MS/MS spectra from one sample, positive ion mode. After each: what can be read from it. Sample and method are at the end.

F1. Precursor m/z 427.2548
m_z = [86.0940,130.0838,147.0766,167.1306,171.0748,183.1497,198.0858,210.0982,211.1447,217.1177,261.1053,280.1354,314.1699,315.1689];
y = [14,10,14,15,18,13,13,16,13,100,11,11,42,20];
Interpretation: Ion formula probably C20H35N4O6+. Estimated probability 0.56. Retention 81 s.
Peaks:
  m/z 314.1699 C14H24N3O5+
  m/z 280.1354 C18H18NO2+
  m/z 217.1177 C9H17N2O4+
  m/z 211.1447 C11H19N2O2+
  m/z 210.0982 C7H16NO6+
  m/z 183.1497 C10H19N2O+
  m/z 147.0766 C5H11N2O3+
Possible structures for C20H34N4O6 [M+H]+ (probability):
  CC(C)CC(N)C(=O)N1CCCC1C(=O)N1CCCC1C(=O)NC(C(=O)O)C(C)O (in silico), p=0.06
  CCC(C)C(N)C(=O)N1CCCC1C(=O)N1CCCC1C(=O)NC(C(=O)O)C(C)O (in silico), p=0.04
  other, p=0.90

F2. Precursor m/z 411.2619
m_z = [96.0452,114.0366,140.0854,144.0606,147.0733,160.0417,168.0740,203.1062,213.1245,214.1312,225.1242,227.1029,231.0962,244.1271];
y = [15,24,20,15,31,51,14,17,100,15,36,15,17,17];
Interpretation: C20H35N4O5+; most likely C20H34N4O5 as [M+H]+. No structure assigned. This scan alone may not settle the call. Estimated probability 0.74. Retention 93 s.
Peaks:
  m/z 231.0962 C9H15N2O5+
  m/z 227.1029 C10H15N2O4+
  m/z 225.1242 C11H17N2O3+
  m/z 213.1245 C10H17N2O3+
  m/z 203.1062 C13H15O2+
  m/z 96.0452 C5H6NO+
Possible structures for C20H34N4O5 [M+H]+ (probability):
  CC(C)C(N)C(=O)NC(C(=O)N1CCCC1C(=O)N1CCCC1C(=O)O)C(C)C, p=0.44
  other, p=0.56

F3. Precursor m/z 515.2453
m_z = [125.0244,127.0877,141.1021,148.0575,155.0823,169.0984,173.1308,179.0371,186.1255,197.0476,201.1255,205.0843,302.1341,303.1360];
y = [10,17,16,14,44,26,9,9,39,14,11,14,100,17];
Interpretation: C21H35N6O9+; most likely C21H34N6O9 as [M+H]+. No structure assigned. This scan alone may not settle the call. Estimated probability 0.90. Retention 62 s.
Peaks:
  m/z 302.1341 C12H20N3O6+
  m/z 205.0843 C8H9N6O+
  m/z 201.1255 C12H15N3+•
  m/z 197.0476 C12H7NO2+•
  m/z 169.0984 C8H13N2O2+
  m/z 155.0823 C7H11N2O2+
  m/z 141.1021 C7H13N2O+
  m/z 127.0877 C6H11N2O+
  m/z 125.0244 C6H5O3+
Possible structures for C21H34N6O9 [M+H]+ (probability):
  CC(C)C(NC(=O)C(N)CC(N)=O)C(=O)N1CCCC1C(=O)NCC(=O)NC(CCC(=O)O)C(=O)O (in silico), p=0.17
  other, p=0.83

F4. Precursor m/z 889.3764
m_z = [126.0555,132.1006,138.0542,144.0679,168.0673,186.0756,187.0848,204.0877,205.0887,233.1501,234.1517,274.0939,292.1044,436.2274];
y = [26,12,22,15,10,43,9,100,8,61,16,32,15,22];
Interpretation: Ion formula probably C35H61N4O22+. Estimated probability 0.71. Retention 66 s.
Peaks:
  m/z 292.1044 C11H18NO8+
  m/z 274.0939 C11H16NO7+
  m/z 233.1501 C10H21N2O4+
  m/z 204.0877 C8H14NO5+
  m/z 186.0756 C8H12NO4+
  m/z 168.0673 C11H8N2+•
  m/z 144.0679 C9H8N2+•
  m/z 138.0542 C7H8NO2+
  m/z 126.0555 C6H8NO2+

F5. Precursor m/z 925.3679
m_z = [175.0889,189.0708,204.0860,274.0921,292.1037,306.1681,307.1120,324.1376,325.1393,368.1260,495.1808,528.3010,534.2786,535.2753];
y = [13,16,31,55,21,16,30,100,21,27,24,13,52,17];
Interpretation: No formula scored well. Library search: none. Retention 90 s.

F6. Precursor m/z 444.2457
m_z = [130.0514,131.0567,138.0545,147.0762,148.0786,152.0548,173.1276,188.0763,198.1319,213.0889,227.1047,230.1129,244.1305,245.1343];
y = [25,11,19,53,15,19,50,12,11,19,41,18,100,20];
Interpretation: C19H34N5O7+; most likely C19H33N5O7 as [M+H]+. No structure assigned. This scan alone may not settle the call. Estimated probability 0.85. Retention 80 s.
Peaks:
  m/z 244.1305 C10H18N3O4+
  m/z 230.1129 C9H16N3O4+
  m/z 227.1047 C13H13N3O+•
  m/z 213.0889 C12H11N3O+•
  m/z 152.0548 C4H10NO5+
  m/z 147.0762 C5H11N2O3+
  m/z 138.0545 C7H8NO2+

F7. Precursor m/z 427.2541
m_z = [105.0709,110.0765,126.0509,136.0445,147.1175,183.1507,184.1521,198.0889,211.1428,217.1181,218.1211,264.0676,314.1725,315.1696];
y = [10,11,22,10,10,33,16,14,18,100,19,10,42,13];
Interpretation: Ion formula probably C20H35N4O6+. This scan alone may not settle the call. Estimated probability 0.75. Retention 82 s.
Peaks:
  m/z 315.1696 C18H23N2O3+
  m/z 314.1725 C14H24N3O5+
  m/z 217.1181 C9H17N2O4+
  m/z 211.1428 C11H19N2O2+
  m/z 183.1507 C10H19N2O+
  m/z 147.1175 C11H15+
  m/z 105.0709 C8H9+

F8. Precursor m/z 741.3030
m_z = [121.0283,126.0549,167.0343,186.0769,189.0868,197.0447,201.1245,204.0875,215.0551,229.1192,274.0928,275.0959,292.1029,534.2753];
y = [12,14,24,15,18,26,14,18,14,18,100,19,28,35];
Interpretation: Ranked ion formulas (unconfirmed): C29H49N4O18+ (score 0.16, explains 100%). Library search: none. Retention 92 s.

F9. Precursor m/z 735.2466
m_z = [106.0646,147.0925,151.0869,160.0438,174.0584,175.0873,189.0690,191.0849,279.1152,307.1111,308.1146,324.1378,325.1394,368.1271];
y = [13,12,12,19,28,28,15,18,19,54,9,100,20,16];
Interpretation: Ion formula probably C32H43N6O10S2+. Likely class: Carboxylic acids and derivatives. Estimated probability 0.89. Retention 78 s.
Peaks:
  m/z 175.0873 C10H11N2O+
  m/z 174.0584 C7H12NO2S+
  m/z 160.0438 C6H10NO2S+
  m/z 151.0869 C8H11N2O+
  m/z 147.0925 C9H11N2+
  m/z 106.0646 C7H8N+
Possible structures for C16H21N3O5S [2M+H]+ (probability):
  CC1(C)SC(C(NC(=O)C(N)c2ccccc2)C(=O)O)NC1C(=O)O, p=0.30
  other, p=0.70

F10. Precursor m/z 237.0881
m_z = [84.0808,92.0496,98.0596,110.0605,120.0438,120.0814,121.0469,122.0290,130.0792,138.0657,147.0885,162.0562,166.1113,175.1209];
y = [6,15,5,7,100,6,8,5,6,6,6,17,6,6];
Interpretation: [M+H]+ of C11H12N2O4, probably 2-[(4-acetamidobenzoyl)amino]acetic acid, CC(=O)Nc1ccc(C(=O)NCC(=O)O)cc1. Estimated probability 0.71. Retention 83 s.
Peaks:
  m/z 162.0562 C9H8NO2+
  m/z 120.0814 C8H10N+
  m/z 120.0438 C7H6NO+
  m/z 110.0605 C6H8NO+
  m/z 98.0596 C5H8NO+
  m/z 92.0496 C6H6N+
  m/z 84.0808 C5H10N+
Possible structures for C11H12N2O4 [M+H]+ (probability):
  2-[(4-acetamidobenzoyl)amino]acetic acid, CC(=O)Nc1ccc(C(=O)NCC(=O)O)cc1, p=0.71
  other, p=0.29

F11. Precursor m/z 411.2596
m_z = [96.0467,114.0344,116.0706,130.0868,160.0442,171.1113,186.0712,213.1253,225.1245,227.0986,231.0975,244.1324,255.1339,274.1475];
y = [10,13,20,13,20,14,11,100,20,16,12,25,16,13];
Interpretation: Tentatively CC(C)C(N)C(=O)NC(C(=O)N1CCCC1C(=O)N1CCCC1C(=O)O)C(C)C or a related isomer (C20H34N4O5, [M+H]+). This scan alone may not settle the call. Estimated probability 0.52. Retention 91 s.
Peaks:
  m/z 255.1339 C12H19N2O4+
  m/z 231.0975 C9H15N2O5+
  m/z 225.1245 C11H17N2O3+
  m/z 213.1253 C13H15N3+•
  m/z 130.0868 C6H12NO2+
  m/z 116.0706 C5H10NO2+
Possible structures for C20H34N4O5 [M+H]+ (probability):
  CC(C)C(N)C(=O)NC(C(=O)N1CCCC1C(=O)N1CCCC1C(=O)O)C(C)C, p=0.52
  other, p=0.48

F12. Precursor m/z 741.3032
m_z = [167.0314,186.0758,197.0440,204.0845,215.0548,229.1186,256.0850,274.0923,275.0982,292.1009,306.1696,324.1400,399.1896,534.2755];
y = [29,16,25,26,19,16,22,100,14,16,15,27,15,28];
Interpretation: No formula scored well. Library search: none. Retention 83 s.

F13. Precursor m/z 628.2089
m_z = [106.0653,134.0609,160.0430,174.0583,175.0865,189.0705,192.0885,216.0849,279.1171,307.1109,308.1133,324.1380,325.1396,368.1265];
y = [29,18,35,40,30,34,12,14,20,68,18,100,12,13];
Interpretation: Fragments with one fitting formula: 106.0653 C7H8N+. No formula scored well. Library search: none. Retention 81 s.

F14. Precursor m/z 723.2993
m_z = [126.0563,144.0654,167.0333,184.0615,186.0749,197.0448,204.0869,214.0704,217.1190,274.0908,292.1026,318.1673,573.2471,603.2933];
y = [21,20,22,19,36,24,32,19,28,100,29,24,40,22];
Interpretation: Fragments with one fitting formula: 144.0654 C6H10NO3+. No formula scored well. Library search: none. Retention 71 s.

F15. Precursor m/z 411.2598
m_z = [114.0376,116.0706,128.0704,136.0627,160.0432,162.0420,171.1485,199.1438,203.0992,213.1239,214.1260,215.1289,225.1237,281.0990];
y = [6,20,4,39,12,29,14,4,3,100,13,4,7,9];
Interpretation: Likely CC(C)C(N)C(=O)NC(C(=O)N1CCCC1C(=O)N1CCCC1C(=O)O)C(C)C or a close isomer (C20H34N4O5, [M+H]+). Estimated probability 0.71. Retention 102 s.
Peaks:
  m/z 225.1237 C11H17N2O3+
  m/z 213.1239 C10H17N2O3+
  m/z 171.1485 C9H19N2O+
  m/z 162.0420 C8H6N2O2+•
  m/z 136.0627 C7H8N2O+•
  m/z 116.0706 C5H10NO2+
Possible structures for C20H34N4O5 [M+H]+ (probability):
  CC(C)C(N)C(=O)NC(C(=O)N1CCCC1C(=O)N1CCCC1C(=O)O)C(C)C, p=0.71
  other, p=0.29

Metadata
Species: Mus musculus
Acquired on: impact
Material: feces
Genotype: ApoE knockout
Data set: ApoE-Knockout Mice Hypoxia Antibiotics
Repository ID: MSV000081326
